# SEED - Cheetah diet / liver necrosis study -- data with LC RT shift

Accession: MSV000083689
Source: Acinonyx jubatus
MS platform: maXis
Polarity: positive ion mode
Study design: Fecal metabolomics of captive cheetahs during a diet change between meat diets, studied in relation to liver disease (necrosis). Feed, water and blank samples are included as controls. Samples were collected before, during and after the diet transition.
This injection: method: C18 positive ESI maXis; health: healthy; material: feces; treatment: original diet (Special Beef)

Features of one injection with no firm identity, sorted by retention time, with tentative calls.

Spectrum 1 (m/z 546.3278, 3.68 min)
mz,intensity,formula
334.1806,6,
302.1524,7,C16H20N3O3+
247.1428,38,C9H19N4O4+
219.1503,26,C13H19N2O+
215.1407,7,C10H19N2O3+
213.1587,12,
211.1438,9,
188.1100,11,
187.1423,7,
187.1087,100,C8H15N2O3+
185.1677,14,
120.0821,20,C8H10N+
110.0721,8,C5H8N3+
86.0990,20,
Call: Tentative composition C28H44N5O6+. This scan alone may not settle the call. (p = 0.72)

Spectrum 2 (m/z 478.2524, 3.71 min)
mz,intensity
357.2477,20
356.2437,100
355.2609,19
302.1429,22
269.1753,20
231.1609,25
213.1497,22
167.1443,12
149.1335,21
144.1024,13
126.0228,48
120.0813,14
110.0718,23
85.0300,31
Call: By mass alone: 149.1335 C11H17+, 120.0813 C8H10N+, 85.0300 C4H5O2+.

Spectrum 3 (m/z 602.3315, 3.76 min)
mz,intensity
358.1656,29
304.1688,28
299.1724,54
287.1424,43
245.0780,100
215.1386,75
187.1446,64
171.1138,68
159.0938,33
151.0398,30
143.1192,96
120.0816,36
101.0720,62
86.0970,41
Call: By mass alone: 120.0816 C8H10N+, 101.0720 C4H9N2O+, 86.0970 C5H12N+. Often a marker: 120.0816 (phenylalanine immonium), 86.0970 (leucine or isoleucine immonium); isomers are possible.

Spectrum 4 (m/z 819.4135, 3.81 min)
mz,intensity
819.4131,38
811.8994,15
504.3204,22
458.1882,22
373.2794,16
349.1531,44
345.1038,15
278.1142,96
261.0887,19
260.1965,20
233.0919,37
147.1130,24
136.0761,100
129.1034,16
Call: By mass alone: 147.1130 C6H15N2O2+.

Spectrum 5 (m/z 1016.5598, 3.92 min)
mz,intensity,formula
1016.5632,100,C44H78N11O16+ (precursor)
1014.6064,26,
1013.5999,29,
885.4664,35,C39H65N8O15+ (loss of C5H13N3O)
867.4557,33,
801.4484,43,
772.3829,27,
754.3694,34,
671.3351,33,
601.3320,25,
558.2520,67,
540.2376,28,
413.2769,36,
344.1209,40,
Call: Tentative composition C44H78N11O16+. (p = 0.65)

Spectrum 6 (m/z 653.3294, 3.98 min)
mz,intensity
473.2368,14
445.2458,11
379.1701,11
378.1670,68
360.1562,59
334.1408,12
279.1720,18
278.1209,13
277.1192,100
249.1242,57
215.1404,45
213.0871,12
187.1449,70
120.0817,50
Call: By mass alone: 120.0817 C8H10N+. Often a marker: 120.0817 (phenylalanine immonium); isomers are possible.

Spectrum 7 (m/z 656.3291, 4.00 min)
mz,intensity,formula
401.0680,12,
378.1675,17,C18H24N3O6+
360.1568,17,C18H22N3O5+
283.0450,71,
279.1711,6,C15H23N2O3+
278.1226,9,
277.1195,33,C14H17N2O4+
275.0443,8,
274.0396,100,
255.0652,20,
249.1251,20,C13H17N2O3+
215.1395,13,C10H19N2O3+
187.1448,33,C9H19N2O2+
120.0818,19,C8H10N+
Call: C33H46N5O9+; most likely C33H45N5O9 as [M+H]+. No structure assigned. Likely class: Carboxylic acids and derivatives. This scan alone may not settle the call. (p = 0.85).
Structure candidates for C33H45N5O9 [M+H]+, most likely first: CCC(C)C(NC(=O)C(NC(=O)C(CCC(=O)O)NC(=O)C(N)Cc1ccccc1)C(C)O)C(=O)NC(Cc1ccccc1)C(=O)O (in silico), p=0.14 | something else, p=0.86

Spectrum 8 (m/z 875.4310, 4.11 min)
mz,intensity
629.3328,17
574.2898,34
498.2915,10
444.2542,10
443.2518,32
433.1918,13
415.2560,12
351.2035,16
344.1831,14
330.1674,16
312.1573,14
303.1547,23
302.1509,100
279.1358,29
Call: Tentative composition C41H63N8O11S+. (p = 0.53)

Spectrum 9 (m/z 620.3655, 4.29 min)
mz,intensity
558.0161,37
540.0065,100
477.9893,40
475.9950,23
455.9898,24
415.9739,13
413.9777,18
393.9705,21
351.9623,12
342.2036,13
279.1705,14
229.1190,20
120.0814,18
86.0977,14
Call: Ion formula C31H50N5O8+; adduct and structure open. This scan alone may not settle the call. Some main peaks are unassigned, so the spectrum may be mixed.

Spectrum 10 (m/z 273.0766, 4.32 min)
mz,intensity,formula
273.0761,9,C15H13O5+ (precursor)
255.0657,25,C15H11O4+ (loss of H2O)
227.0716,48,C14H11O3+ (loss of CH2O2)
225.0556,24,C14H9O3+ (loss of CH4O2)
199.0763,9,C13H11O2+ (loss of C2H2O3)
181.0657,7,C13H9O+ (loss of C2H4O4)
179.0347,40,C9H7O4+ (loss of C6H6O)
153.0193,35,C7H5O4+ (loss of C8H8O)
151.0400,40,C8H7O3+ (loss of C7H6O2)
124.0487,7,
123.0450,100,C7H7O2+ (loss of C8H6O3)
121.0291,8,C7H5O2+ (loss of C8H8O3)
107.0501,31,C7H7O+ (loss of C8H6O4)
95.0501,37,C6H7O+ (loss of C9H6O4)
Call: [M+H]+ of C15H12O5; best candidate, uncertain: BIDD:ER0071, O=C1c2c(O)cc(O)cc2OCC1c1ccc(O)cc1. Likely class: Isoflavonoids. (p = 0.51).
Structure candidates for C15H12O5 [M+H]+, most likely first: BIDD:ER0071, O=C1c2c(O)cc(O)cc2OCC1c1ccc(O)cc1, p=0.51 | 6-Hydroxydihydrodaidzein, O=C1c2cc(O)c(O)cc2OCC1c1ccc(O)cc1, p=0.18 | 8-Hydroxydihydrodaidzein, O=C1c2ccc(O)c(O)c2OCC1c1ccc(O)cc1, p=0.05 | 7,8-dihydroxy-3-(4-hydroxyphenyl)-3,4-dihydrochromen-2-one, O=C1Oc2c(ccc(O)c2O)CC1c1ccc(O)cc1, p=0.04 | something else, p=0.22

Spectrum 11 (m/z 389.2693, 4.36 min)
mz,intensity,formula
355.2643,100,
353.2489,40,C24H33O2+ (loss of 2 H2O)
337.2539,46,
319.2447,19,
207.1382,20,C13H19O2+ (loss of C11H18O2)
199.1485,19,C15H19+ (loss of C9H18O4)
173.1347,30,C13H17+
161.1331,32,C12H17+
159.1183,35,C12H15+
157.1021,26,C12H13+
147.1172,33,C11H15+
145.1032,19,C11H13+
133.1030,29,C10H13+
107.0861,32,C8H11+
Call: Ion formula C24H37O4+; adduct and structure open. Likely class: Steroids and steroid derivatives. (p = 1.00)

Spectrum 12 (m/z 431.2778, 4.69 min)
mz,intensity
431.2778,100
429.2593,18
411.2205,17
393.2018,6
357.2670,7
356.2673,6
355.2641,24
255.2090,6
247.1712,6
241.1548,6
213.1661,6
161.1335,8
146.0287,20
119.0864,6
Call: Ion formula C24H40NaO5+; adduct and structure open.

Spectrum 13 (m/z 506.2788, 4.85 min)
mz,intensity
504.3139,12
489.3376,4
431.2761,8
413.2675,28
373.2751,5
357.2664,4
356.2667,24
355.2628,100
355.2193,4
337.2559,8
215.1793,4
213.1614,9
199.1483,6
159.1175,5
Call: Tentative composition C24H44NO8S+. This ion alone may not settle the call.

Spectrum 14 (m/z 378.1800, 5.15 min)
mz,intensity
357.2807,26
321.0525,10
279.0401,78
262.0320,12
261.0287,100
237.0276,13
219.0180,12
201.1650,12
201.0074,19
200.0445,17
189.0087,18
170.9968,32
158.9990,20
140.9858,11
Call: Unassigned.

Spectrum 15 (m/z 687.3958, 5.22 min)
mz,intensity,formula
375.2928,4,C24H39O3+
358.2834,30,
357.2809,100,C24H37O2+
340.2781,3,
339.2685,12,C24H35O+
247.1732,3,
235.1682,4,
195.1369,4,
149.1348,3,
133.0502,4,C5H9O4+
Call: C35H59O13+; most likely C35H58O13 as [M+H]+. No structure assigned. Likely class: Steroids and steroid derivatives. (p = 0.78)

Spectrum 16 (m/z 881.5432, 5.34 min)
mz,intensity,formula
398.2776,5,
397.2693,6,
392.2885,4,
391.2874,10,
375.2835,5,
374.2816,18,
373.2746,74,
358.2835,23,
357.2782,68,C22H38NaO2+
356.2687,33,
355.2638,100,
339.2650,4,
229.1978,8,C17H25+
221.1570,4,
Call: Tentative composition C49H78NaO12+. This ion alone may not settle the call. (p = 0.87)

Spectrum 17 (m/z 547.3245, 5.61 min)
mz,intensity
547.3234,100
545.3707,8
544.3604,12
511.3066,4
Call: Ion formula C29H48NaO8+; adduct and structure open. This ion alone may not settle the call.

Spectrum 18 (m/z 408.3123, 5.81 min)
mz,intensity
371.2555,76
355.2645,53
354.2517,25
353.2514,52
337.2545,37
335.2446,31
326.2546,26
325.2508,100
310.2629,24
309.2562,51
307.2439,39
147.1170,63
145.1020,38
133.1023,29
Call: Ion formula C24H42NO4+; adduct and structure open.

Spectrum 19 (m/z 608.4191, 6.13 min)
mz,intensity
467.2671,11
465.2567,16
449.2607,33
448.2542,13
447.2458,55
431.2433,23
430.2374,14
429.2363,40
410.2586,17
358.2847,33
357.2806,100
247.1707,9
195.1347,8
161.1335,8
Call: By mass alone: 161.1335 C12H17+.

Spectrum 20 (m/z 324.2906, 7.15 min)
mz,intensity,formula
265.2732,13,
264.2696,100,C18H34N+ (loss of C2H4O2)
252.2701,15,C17H34N+ (loss of C3H4O2)
96.0808,3,
82.0650,7,C5H8N+
Call: Likely the lipid Cer 20:1;O2 (C20H39NO3, [M+H-H2O]+). (p = 0.74)
